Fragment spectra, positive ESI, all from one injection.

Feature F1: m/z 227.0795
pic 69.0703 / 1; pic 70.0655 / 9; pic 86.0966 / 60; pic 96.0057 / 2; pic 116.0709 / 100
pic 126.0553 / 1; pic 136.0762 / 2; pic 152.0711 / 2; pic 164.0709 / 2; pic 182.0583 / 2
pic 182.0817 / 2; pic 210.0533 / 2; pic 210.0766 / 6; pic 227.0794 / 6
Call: Tentatively Tryptophan, NC(Cc1c[nH]c2ccccc12)C(=O)O (C11H12N2O2, [M+Na]+). Elutes at 1.0 min.
Candidates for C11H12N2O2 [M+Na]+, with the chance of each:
  58% Tryptophan, NC(Cc1c[nH]c2ccccc12)C(=O)O
  42% not listed
Peak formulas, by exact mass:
  227.0794 = precursor
  116.0709 = C5H10NO2+
  70.0655 = C4H8N+

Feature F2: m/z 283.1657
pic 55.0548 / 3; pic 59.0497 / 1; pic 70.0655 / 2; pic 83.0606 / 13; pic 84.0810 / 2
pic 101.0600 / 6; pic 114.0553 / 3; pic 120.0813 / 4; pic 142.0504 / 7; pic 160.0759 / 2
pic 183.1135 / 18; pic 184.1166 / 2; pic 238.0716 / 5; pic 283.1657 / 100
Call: Ion C14H23N2O4+, likely [M+H]+ of C14H22N2O4; structure open. A better scan would help confirm this. Elutes at 1.1 min.
Peak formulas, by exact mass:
  283.1657 = precursor
  183.1135 = C9H15N2O2+
  142.0504 = C6H8NO3+
  120.0813 = C8H10N+
  114.0553 = C5H8NO2+
  101.0600 = C5H9O2+
  84.0810 = C5H10N+
  83.0606 = C4H7N2+
  70.0655 = C4H8N+
  59.0497 = C3H7O+
  55.0548 = C4H7+

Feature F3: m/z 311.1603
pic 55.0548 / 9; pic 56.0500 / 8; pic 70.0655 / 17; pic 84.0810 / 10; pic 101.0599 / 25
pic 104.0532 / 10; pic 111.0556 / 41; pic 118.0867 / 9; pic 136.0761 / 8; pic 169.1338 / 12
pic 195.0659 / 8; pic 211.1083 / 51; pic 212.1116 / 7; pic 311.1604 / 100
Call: Ion formula probably C15H23N2O5+. A better scan would help confirm this. Elutes at 1.1 min.
Peak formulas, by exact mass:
  311.1604 = precursor
  211.1083 = C10H15N2O3+
  195.0659 = C10H11O4+
  169.1338 = C9H17N2O+
  136.0761 = C8H10NO+
  118.0867 = C5H12NO2+
  111.0556 = C5H7N2O+
  101.0599 = C5H9O2+
  84.0810 = C5H10N+
  70.0655 = C4H8N+
  56.0500 = C3H6N+
  55.0548 = C4H7+

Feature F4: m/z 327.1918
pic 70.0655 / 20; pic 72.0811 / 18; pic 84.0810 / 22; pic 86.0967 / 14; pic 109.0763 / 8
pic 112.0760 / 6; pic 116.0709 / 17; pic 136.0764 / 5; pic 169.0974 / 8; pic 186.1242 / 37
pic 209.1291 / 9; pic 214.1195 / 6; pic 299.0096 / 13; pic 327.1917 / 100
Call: Ion C16H27N2O5+, likely [M+H]+ of C16H26N2O5; structure open. A better scan would help confirm this. Elutes at 1.0 min.
Candidates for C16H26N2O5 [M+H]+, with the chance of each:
  31% CC(C)(C)OC(=O)N1CCCC(C(=O)N2CCCC2C(=O)O)C1
  69% not listed
Peak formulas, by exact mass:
  327.1917 = precursor
  209.1291 = C11H17N2O2+
  169.0974 = C8H13N2O2+
  136.0764 = C8H10NO+
  116.0709 = C5H10NO2+
  112.0760 = C6H10NO+
  109.0763 = C6H9N2+
  86.0967 = C5H12N+
  84.0810 = C5H10N+
  72.0811 = C4H10N+
  70.0655 = C4H8N+

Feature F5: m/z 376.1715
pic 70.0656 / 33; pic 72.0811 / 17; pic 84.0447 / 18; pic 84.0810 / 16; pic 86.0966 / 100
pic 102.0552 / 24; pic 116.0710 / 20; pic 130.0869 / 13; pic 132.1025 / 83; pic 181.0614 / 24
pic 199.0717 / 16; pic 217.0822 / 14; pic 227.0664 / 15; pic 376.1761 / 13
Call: Tentatively Glu-Asp-Ile, CCC(C)C(NC(=O)C(CC(=O)O)NC(=O)C(N)CCC(=O)O)C(=O)O or a related isomer (C15H25N3O8, [M+H]+). Elutes at 1.1 min.
Candidates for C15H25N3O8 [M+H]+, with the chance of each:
  27% Glu-Asp-Ile, CCC(C)C(NC(=O)C(CC(=O)O)NC(=O)C(N)CCC(=O)O)C(=O)O
  8% Glu-Asp-Leu, CC(C)CC(NC(=O)C(CC(=O)O)NC(=O)C(N)CCC(=O)O)C(=O)O
  65% not listed
Peak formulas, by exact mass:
  376.1761 = precursor
  227.0664 = C9H11N2O5+
  217.0822 = C8H13N2O5+
  199.0717 = C8H11N2O4+
  181.0614 = C8H9N2O3+
  132.1025 = C6H14NO2+
  130.0869 = C6H12NO2+
  116.0710 = C5H10NO2+
  102.0552 = C4H8NO2+
  86.0966 = C5H12N+
  84.0810 = C5H10N+
  84.0447 = C4H6NO+
  72.0811 = C4H10N+
  70.0656 = C4H8N+

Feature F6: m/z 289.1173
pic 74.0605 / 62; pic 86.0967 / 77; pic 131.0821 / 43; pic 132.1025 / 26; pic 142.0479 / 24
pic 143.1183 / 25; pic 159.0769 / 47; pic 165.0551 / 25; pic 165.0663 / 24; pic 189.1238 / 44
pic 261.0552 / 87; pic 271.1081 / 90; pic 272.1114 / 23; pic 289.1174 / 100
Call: The ion is C13H18N2NaO4+. Another ion of the same compound would help confirm this. Elutes at 1.1 min.
Peak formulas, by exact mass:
  289.1174 = precursor
  165.0663 = C8H9N2O2+
  165.0551 = C9H9O3+
  159.0769 = C6H11N2O3+
  143.1183 = C7H15N2O+
  142.0479 = C4H9NNaO3+
  132.1025 = C6H14NO2+
  131.0821 = C5H11N2O2+
  86.0967 = C5H12N+
  74.0605 = C3H8NO+

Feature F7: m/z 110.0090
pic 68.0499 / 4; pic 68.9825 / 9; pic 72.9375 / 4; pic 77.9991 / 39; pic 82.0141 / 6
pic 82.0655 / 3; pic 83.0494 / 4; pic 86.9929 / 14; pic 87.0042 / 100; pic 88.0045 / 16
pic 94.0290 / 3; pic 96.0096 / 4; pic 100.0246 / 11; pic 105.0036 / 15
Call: Probably not a sample metabolite as such: magnesium adduct ion, MgC3H4NO2+. Elutes at 1.1 min.

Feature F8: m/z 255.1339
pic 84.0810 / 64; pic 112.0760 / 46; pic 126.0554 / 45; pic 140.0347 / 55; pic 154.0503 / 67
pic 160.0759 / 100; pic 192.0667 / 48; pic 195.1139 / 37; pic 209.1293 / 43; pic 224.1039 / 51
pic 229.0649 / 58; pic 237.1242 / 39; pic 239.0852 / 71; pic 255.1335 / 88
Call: Ion C12H19N2O4+, likely [M+H]+ of C12H18N2O4; structure open. Elutes at 1.1 min.
Peak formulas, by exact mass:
  255.1335 = precursor
  237.1242 = C12H17N2O3+ (H2O lost)
  209.1293 = C11H17N2O2+ (CH2O2 lost)
  195.1139 = C10H15N2O2+ (C2H4O2 lost)
  192.0667 = C10H10NO3+ (C2H9NO lost)
  160.0759 = C10H10NO+ (C2H9NO3 lost)
  154.0503 = C7H8NO3+
  140.0347 = C6H6NO3+
  126.0554 = C6H8NO2+
  112.0760 = C6H10NO+
  84.0810 = C5H10N+

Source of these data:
Organism or sample type: Homo sapiens
Mass spectrometer: Q Exactive
Preparation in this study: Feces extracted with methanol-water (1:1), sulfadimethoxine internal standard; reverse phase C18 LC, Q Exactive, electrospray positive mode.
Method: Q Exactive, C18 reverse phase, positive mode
Material form: aqueous
Material: feces
Treatment: omnivore diet
Extract: methanol-water (1:1)
Project: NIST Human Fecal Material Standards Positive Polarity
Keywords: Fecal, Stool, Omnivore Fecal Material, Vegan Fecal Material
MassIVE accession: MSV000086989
